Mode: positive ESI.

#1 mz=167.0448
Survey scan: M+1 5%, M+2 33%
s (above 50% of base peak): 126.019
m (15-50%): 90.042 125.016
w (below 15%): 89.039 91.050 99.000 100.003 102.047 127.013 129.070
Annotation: The ion is C9H9ClN+. The selected precursor is its M+1 isotope peak. RT 121 s. Energy setting: 53.

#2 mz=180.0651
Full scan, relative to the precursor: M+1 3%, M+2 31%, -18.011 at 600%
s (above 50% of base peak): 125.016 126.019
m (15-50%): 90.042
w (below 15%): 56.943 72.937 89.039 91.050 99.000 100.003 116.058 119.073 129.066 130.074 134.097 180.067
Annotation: The ion is C11H12Cl+. The selected precursor is its M+1 isotope peak. RT 121 s. Energy setting: 53.

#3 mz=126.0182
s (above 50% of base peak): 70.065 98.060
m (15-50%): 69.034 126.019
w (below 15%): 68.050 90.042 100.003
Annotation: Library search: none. No formula scored well. The spectrum may be mixed. RT 121 s. Energy setting: 53.

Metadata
Sample origin: Rattus norvegicus
Instrument: Thermo Q Exactive Orbitrap
Sample metadata: treatment: fluoxetine; material: serum; time: 3 weeks treatment; health: control (group housed); dose: 15 mg/kg/day; group: Control
Data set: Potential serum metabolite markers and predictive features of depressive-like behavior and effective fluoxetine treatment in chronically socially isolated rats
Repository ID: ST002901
